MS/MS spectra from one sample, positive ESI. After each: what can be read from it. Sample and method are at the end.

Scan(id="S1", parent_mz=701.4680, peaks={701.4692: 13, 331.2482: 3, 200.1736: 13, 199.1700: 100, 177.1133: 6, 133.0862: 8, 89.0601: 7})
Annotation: [M+H]+ of C34H68O14, probably CCCCCCCCCC(=O)OCCOCCOCCOCCOCCOCCOCCOCCOCCOCCOCCOCCO. Likely class: Fatty Acyls. Confidence 0.75. Observed at 5.6 min.
Annotated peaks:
  89.0601 C4H9O2+ (*CCOCCO)
  199.1700 C12H23O2+ (*CCOC(=O)CCCCCCCCC)
  701.4692 C34H69O14+ (precursor)
Structure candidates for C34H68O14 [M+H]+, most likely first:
  CCCCCCCCCC(=O)OCCOCCOCCOCCOCCOCCOCCOCCOCCOCCOCCOCCO 0.75
  not listed 0.25

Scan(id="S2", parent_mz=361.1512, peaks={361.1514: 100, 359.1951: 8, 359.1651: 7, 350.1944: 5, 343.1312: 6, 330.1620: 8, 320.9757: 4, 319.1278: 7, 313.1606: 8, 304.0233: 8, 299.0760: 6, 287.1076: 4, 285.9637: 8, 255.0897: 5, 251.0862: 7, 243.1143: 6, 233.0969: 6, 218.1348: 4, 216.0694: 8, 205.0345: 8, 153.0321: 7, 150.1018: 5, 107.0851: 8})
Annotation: Composition C20H22N2NaO3+; not identified further. This ion alone may not settle the call. Observed at 2.6 min.

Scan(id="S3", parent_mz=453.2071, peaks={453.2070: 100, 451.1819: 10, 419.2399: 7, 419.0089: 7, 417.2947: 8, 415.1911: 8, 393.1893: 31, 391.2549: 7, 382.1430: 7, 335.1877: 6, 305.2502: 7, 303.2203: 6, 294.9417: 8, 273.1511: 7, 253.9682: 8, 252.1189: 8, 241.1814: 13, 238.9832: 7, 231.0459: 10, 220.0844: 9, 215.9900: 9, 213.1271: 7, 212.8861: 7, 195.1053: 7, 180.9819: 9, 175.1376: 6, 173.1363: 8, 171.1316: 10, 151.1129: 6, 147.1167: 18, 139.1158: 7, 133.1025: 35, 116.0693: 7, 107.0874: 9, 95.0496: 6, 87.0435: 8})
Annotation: Small ions: 147.1167 C11H15+, 95.0496 C6H7O+, 87.0435 C4H7O2+. No formula scored well. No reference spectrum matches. Observed at 4.6 min.

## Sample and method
Organism or sample type: Homo sapiens
Instrument: maXis impact HD
Study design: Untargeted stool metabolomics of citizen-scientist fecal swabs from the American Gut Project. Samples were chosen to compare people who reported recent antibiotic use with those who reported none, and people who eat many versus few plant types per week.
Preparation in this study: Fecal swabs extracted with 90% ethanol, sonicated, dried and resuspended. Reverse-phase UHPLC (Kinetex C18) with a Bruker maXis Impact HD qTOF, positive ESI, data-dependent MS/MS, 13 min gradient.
Extract: 90% ethanol-water
Material: stool (fecal swab)
Method: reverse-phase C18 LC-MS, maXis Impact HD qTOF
Study: American Gut Phase 1 - Metabolomics
Tags: human, stool, fecal, metabolome
